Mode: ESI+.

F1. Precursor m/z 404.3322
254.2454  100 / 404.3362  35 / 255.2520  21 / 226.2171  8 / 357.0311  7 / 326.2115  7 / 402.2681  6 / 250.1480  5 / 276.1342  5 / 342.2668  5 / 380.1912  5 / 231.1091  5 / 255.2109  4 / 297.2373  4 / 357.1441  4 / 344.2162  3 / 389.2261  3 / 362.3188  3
Likely formula C22H45NO5 ([M+H]+, ion C22H46NO5+). A better scan would help confirm this. Retention 366 s.
Candidates for C22H45NO5 [M+H]+, with the chance of each: CCCCCCCCCCCCCC(=O)NCCOCCOCCOCCO (in silico): 0.15; other: 0.85
Peaks: 404.3362 = C22H46NO5+ (precursor); 342.2668 = C19H36NO4+ (loss of C3H10O); 254.2454 = C16H32NO+; 226.2171 = C14H28NO+

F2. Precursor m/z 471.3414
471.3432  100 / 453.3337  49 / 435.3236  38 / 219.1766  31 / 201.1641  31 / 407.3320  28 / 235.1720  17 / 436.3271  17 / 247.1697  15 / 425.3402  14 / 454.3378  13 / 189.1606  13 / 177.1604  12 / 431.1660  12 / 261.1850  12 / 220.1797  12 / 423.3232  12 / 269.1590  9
Likely formula C30H46O4 ([M+H]+, ion C30H47O4+). Likely class: Prenol lipids. Retention 367 s.
Candidates, with the chance of each: C=C(C)C1CCC2(C(=O)O)CCC3(C)C(CCC4C5(C)CCC(=O)C(C)(C)C5C(O)CC43C)C12 as [M+H]+: 0.45; Asiatic Acid, CC1CCC2(C(=O)O)CCC3(C)C(=CCC4C5(C)CC(O)C(O)C(C)(CO)C5CCC43C)C2C1C as [M+H-H2O]+: 0.12; CC1(C)CCC2(C(=O)O)CCC3(C)C(=CCC4C5(C)CCC(=O)C(C)(CO)C5CCC43C)C2C1 as [M+H]+: 0.09; other: 0.34
Peaks: 471.3432 = C30H47O4+ (precursor); 453.3337 = C30H45O3+ (loss of H2O); 435.3236 = C30H43O2+ (loss of 2 H2O); 425.3402 = C29H45O2+ (loss of CH2O2); 423.3232 = C29H43O2+ (loss of CH4O2); 407.3320 = C29H43O+ (loss of CH2O2 + H2O); 261.1850 = C17H25O2+; 247.1697 = C16H23O2+; 219.1766 = C15H23O+; 201.1641 = C15H21+

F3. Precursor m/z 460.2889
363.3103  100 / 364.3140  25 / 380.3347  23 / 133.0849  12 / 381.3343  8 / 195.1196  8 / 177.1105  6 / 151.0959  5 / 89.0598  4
[M+NH4]+ of C20H42O8S; a weak lead is CCCCCCCCCCCCOCCOCCOCCOCCOS(=O)(=O)O or something close to it. Likely class: Organic sulfuric acids and derivatives. Retention 367 s.
Candidates for C20H42O8S [M+NH4]+, with the chance of each: CCCCCCCCCCCCOCCOCCOCCOCCOS(=O)(=O)O: 0.63; other: 0.37
Peaks: 363.3103 = C20H43O5+ (loss of H3NO3S); 195.1196 = C12H19S+; 177.1105 = C8H17O4+; 151.0959 = C6H15O4+; 133.0849 = C6H13O3+

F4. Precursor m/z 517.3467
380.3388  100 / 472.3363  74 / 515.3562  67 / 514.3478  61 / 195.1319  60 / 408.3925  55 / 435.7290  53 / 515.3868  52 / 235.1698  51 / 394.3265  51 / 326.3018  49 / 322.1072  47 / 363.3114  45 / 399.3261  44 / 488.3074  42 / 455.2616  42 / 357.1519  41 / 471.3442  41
Best ion formula, uncertain: C31H49O6+. A better scan would help confirm this. Retention 367 s.

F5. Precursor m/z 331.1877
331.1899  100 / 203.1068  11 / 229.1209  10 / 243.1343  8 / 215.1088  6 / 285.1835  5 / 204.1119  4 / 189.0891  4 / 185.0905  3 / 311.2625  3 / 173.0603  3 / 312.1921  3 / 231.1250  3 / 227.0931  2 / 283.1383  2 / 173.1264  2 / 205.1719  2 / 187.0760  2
Likely formula C20H26O4 ([M+H]+, ion C20H27O4+). Retention 368 s.
Candidates for C20H26O4 [M+H]+, with the chance of each: Carnosol, CC(C)c1cc2c(c(O)c1O)C13CCCC(C)(C)C1CC2OC3=O: 0.22; other: 0.78
Peaks: 331.1899 = C20H27O4+ (precursor); 285.1835 = C19H25O2+ (loss of CH2O2); 229.1209 = C15H17O2+; 215.1088 = C14H15O2+; 203.1068 = C13H15O2+; 189.0891 = C12H13O2+; 187.0760 = C12H11O2+; 173.0603 = C11H9O2+

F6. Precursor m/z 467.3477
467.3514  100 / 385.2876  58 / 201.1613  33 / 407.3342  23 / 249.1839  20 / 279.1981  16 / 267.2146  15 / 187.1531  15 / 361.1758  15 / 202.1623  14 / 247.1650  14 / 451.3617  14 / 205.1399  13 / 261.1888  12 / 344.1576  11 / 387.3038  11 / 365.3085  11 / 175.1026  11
Best ion formula, uncertain: C31H47O3+. A better scan would help confirm this. Retention 370 s.

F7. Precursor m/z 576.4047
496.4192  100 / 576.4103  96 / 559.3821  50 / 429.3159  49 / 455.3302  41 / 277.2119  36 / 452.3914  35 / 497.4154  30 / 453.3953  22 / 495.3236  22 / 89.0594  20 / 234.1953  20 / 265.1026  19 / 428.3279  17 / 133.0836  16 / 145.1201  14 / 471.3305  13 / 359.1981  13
Precursor loses NH3 to 559.3821. Small ions: 89.0594 C4H9O2+. Tentative formulas, best first: C29H58N3O6S+ (score 0.10, explains 100%). Retention 371 s.

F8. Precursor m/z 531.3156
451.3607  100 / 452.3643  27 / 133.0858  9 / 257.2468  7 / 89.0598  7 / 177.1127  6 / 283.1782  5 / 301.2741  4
[M+H]+ of C24H50O10S; a weak lead is CCCCCCCCCCCCOCCOCCOCCOCCOCCOCCOS(=O)(=O)O or something close to it. Likely class: Organic sulfuric acids and derivatives. Retention 372 s.
Candidates for C24H50O10S [M+H]+, with the chance of each: CCCCCCCCCCCCOCCOCCOCCOCCOCCOCCOS(=O)(=O)O: 0.64; other: 0.36
Peaks: 451.3607 = C24H51O7+ (loss of SO3); 301.2741 = C18H37O3+; 257.2468 = C16H33O2+; 177.1127 = C8H17O4+; 133.0858 = C6H13O3+; 89.0598 = C4H9O2+

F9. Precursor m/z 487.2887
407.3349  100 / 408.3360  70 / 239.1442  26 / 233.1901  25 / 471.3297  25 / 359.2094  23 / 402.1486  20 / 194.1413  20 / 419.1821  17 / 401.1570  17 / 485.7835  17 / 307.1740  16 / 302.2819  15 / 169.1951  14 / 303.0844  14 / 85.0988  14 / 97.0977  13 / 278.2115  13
Ion formula C22H47O9S+; adduct and structure open. A better scan would help confirm this. Retention 373 s.

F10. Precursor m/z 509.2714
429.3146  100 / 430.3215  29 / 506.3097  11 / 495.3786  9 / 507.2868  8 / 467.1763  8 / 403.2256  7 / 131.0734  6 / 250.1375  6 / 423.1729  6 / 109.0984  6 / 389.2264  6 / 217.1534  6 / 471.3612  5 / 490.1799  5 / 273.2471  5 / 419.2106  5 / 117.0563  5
Best ion formula, uncertain: C22H46NaO9S+. A better scan would help confirm this. Retention 373 s.
Candidates for C22H46O9S [M+Na]+, with the chance of each: C12-alkyl-5-ethoxy-sulfate, CCCCCCCCCCCCOCCOCCOCCOCCOCCOS(=O)(=O)O: 0.29; other: 0.71
Peaks: 429.3146 = C22H46NaO6+ (loss of SO3); 403.2256 = C18H36NaO8+; 117.0563 = C5H9O3+

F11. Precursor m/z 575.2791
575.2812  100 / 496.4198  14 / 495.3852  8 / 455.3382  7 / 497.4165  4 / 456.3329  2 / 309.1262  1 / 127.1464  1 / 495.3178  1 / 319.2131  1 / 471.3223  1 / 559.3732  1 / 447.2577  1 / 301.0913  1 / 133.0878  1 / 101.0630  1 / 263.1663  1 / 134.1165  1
Small ions: 134.1165 C6H16NO2+, 127.1464 C9H19+. Retention 374 s.

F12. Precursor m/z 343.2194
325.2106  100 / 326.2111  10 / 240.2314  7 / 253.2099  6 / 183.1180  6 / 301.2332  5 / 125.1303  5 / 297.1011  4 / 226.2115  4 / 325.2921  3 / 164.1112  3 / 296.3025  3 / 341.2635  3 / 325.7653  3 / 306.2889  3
Best ion formula, uncertain: C17H31N2O5+. This spectrum alone may not be enough to confirm it. Retention 375 s.
Peaks: 325.2106 = C17H29N2O4+ (loss of H2O); 240.2314 = C15H30NO+; 183.1180 = C14H15+

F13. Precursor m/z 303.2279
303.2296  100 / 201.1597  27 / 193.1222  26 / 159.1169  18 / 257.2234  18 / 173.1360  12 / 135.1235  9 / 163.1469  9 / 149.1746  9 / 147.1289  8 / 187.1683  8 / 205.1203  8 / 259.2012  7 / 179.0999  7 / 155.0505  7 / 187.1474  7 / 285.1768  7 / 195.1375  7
Ion formula C20H31O2+; adduct and structure open. A better scan would help confirm this. Retention 377 s.

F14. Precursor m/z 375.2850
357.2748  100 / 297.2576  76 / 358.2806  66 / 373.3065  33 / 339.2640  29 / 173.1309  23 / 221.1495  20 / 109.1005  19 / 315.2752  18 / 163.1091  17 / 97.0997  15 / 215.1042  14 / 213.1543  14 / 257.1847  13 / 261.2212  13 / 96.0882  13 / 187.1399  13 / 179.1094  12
Ion formula C24H39O3+; adduct and structure open. A better scan would help confirm this. Much of the strong signal is not assigned to this ion. Retention 377 s.

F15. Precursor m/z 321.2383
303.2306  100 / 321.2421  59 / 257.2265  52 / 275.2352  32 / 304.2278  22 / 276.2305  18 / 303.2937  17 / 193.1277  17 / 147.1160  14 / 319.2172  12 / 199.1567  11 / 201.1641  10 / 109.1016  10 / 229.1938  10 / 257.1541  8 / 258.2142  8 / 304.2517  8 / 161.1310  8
Ion formula C20H33O3+; adduct and structure open. A better scan would help confirm this. Retention 377 s.
Peaks: 321.2421 = C20H33O3+ (precursor); 303.2306 = C20H31O2+ (loss of H2O); 275.2352 = C19H31O+ (loss of CH2O2); 257.2265 = C19H29+ (loss of CH2O2 + H2O); 229.1938 = C17H25+ (loss of C3H8O3); 201.1641 = C15H21+; 161.1310 = C12H17+; 147.1160 = C11H15+; 109.1016 = C8H13+

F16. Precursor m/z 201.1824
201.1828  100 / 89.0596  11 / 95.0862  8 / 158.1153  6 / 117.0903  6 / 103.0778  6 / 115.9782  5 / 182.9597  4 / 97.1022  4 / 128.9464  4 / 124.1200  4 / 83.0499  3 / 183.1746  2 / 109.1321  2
Likely formula C12H24O2 ([M+H]+, ion C12H25O2+). A better scan would help confirm this. Retention 378 s.
Candidates for C12H24O2 [M+H]+, with the chance of each: Dodecanoic acid, CCCCCCCCCCCC(=O)O: 0.30; other: 0.70
Peaks: 201.1828 = C12H25O2+ (precursor); 183.1746 = C12H23O+ (loss of H2O); 117.0903 = C6H13O2+ (loss of C6H12); 97.1022 = C7H13+; 95.0862 = C7H11+; 83.0499 = C5H7O+

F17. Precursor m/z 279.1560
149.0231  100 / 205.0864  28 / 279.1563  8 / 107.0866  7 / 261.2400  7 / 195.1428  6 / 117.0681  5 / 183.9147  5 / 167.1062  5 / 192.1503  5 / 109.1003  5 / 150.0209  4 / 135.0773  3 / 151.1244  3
[M+H]+ of C16H22O4; a weak lead is Dibutyl phthalate, CCCCOC(=O)c1ccccc1C(=O)OCCCC or something close to it. Retention 380 s.
Candidates for C16H22O4 [M+H]+, with the chance of each: Dibutyl phthalate, CCCCOC(=O)c1ccccc1C(=O)OCCCC: 0.39; Butyl isobutyl phthalate, CCCCOC(=O)c1ccccc1C(=O)OCC(C)C: 0.07; other: 0.54
Peaks: 279.1563 = C16H23O4+ (precursor); 205.0864 = C12H13O3+ (loss of C4H10O); 167.1062 = C10H15O2+; 149.0231 = C8H5O3+; 117.0681 = C9H9+; 109.1003 = C8H13+; 107.0866 = C8H11+

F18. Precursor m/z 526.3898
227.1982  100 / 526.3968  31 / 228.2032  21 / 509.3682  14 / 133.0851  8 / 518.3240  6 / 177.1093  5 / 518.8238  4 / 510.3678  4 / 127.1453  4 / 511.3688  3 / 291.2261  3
[M+NH4]+ of C26H52O9; probably CCCCCCCCCCCC(=O)OCCOCCOCCOCCOCCOCCOCCO or a near isomer. Likely class: Fatty Acyls. Retention 381 s.
Candidates for C26H52O9 [M+NH4]+, with the chance of each: CCCCCCCCCCCC(=O)OCCOCCOCCOCCOCCOCCOCCO: 0.71; other: 0.29
Peaks: 526.3968 = C26H56NO9+ (precursor); 509.3682 = C26H53O9+ (loss of NH3); 227.1982 = C14H27O2+; 133.0851 = C6H13O3+

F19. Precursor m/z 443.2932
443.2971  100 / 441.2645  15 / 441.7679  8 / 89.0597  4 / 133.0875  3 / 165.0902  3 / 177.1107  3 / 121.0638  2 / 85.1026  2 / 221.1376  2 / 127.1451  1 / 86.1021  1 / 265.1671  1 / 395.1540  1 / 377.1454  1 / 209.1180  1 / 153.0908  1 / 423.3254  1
Small ions: 89.0597 C4H9O2+, 85.1026 C6H13+. Retention 382 s.

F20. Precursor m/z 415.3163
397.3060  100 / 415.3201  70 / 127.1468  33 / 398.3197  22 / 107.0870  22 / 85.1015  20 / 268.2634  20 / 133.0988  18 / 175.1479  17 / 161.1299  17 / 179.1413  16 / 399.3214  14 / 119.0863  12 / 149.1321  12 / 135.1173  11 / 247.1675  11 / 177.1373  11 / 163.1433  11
Best ion formula, uncertain: C27H43O3+. A better scan would help confirm this. Retention 384 s.
Peaks: 415.3201 = C27H43O3+ (precursor); 397.3060 = C27H41O2+ (loss of H2O); 247.1675 = C16H23O2+; 179.1413 = C12H19O+; 175.1479 = C13H19+; 149.1321 = C11H17+; 135.1173 = C10H15+; 127.1468 = C9H19+; 119.0863 = C9H11+; 107.0870 = C8H11+; 85.1015 = C6H13+

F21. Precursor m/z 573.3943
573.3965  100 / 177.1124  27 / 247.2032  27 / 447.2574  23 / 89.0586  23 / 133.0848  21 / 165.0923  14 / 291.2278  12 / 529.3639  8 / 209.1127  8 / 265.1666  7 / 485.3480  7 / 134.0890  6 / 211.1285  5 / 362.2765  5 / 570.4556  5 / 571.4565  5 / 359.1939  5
Likely formula C31H56O9 ([M+H]+, ion C31H57O9+). A better scan would help confirm this. Retention 390 s.
Candidates for C31H56O9 [M+H]+, with the chance of each: CCCCCCC(C)(C)c1ccc(OCCOCCOCCOCCOCCOCCOCCOCCO)cc1: 0.13; CCCCCCCCCc1ccc(OCCOCCOCCOCCOCCOCCOCCOCCO)cc1: 0.11; other: 0.76
Peaks: 573.3965 = C31H57O9+ (precursor); 485.3480 = C27H49O7+ (loss of C4H8O2); 447.2574 = C22H39O9+; 265.1666 = C12H25O6+; 247.2032 = C17H27O+; 165.0923 = C10H13O2+

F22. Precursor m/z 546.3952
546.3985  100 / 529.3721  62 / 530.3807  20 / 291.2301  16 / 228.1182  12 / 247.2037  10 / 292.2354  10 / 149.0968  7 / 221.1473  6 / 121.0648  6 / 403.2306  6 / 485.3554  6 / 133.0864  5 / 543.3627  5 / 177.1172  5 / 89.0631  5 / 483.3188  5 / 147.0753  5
Likely formula C29H52O8 ([M+NH4]+, ion C29H56NO8+). A better scan would help confirm this. Retention 393 s.
Candidates for C29H52O8 [M+NH4]+, with the chance of each: CCCCCCC(C)(C)c1ccc(OCCOCCOCCOCCOCCOCCOCCO)cc1: 0.37; CCCCCCCCCc1ccc(OCCOCCOCCOCCOCCOCCOCCO)cc1: 0.08; CCCCCC(C)(CC)c1ccc(OCCOCCOCCOCCOCCOCCOCCO)cc1: 0.03; other: 0.52
Peaks: 546.3985 = C29H56NO8+ (precursor); 529.3721 = C29H53O8+ (loss of NH3); 403.2306 = C20H35O8+; 291.2301 = C19H31O2+; 247.2037 = C17H27O+; 149.0968 = C10H13O+; 121.0648 = C8H9O+

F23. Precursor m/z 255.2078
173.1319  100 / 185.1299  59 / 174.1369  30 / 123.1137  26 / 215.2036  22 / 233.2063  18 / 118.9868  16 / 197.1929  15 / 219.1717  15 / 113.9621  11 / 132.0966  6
Best ion formula, uncertain: C19H27+. A better scan would help confirm this. Much of the strong signal is not assigned to this ion. Retention 394 s.

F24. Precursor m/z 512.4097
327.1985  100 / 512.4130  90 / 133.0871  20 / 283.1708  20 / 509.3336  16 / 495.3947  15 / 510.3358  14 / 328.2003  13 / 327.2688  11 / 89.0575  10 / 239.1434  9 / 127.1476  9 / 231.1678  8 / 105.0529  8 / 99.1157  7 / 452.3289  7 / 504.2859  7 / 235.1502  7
Best ion formula, uncertain: C33H54NO3+. Retention 396 s.
Peaks: 512.4130 = C33H54NO3+ (precursor); 327.2688 = C23H35O+; 327.1985 = C21H27O3+; 283.1708 = C19H23O2+; 239.1434 = C17H19O+; 235.1502 = C18H19+; 127.1476 = C9H19+; 105.0529 = C4H9O3+; 99.1157 = C7H15+

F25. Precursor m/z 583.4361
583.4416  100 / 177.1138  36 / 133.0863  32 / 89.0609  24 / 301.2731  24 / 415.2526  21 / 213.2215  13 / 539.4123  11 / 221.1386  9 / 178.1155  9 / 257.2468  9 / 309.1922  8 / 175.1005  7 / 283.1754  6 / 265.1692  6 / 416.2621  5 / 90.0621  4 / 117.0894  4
[M+H]+ of C30H62O10; a weak lead is Polidocanol, CCCCCCCCCCCCOCCOCCOCCOCCOCCOCCOCCOCCOCCO or something close to it. Likely class: Organooxygen compounds. Retention 400 s.
Candidates for C30H62O10 [M+H]+, with the chance of each: Polidocanol, CCCCCCCCCCCCOCCOCCOCCOCCOCCOCCOCCOCCOCCO: 0.56; other: 0.44
Peaks: 583.4416 = C30H63O10+ (precursor); 539.4123 = C28H59O9+ (loss of C2H4O); 415.2526 = C18H39O10+; 309.1922 = C14H29O7+; 301.2731 = C18H37O3+; 283.1754 = C12H27O7+; 257.2468 = C16H33O2+; 221.1386 = C10H21O5+; 213.2215 = C14H29O+; 177.1138 = C8H17O4+; 133.0863 = C6H13O3+; 117.0894 = C6H13O2+; 89.0609 = C4H9O2+

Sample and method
Organism: Homo sapiens
Mass spectrometer: maXis
Preparation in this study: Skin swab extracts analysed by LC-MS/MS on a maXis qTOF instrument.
This injection: material: skin swab extract
Dataset: skin swabs
Repository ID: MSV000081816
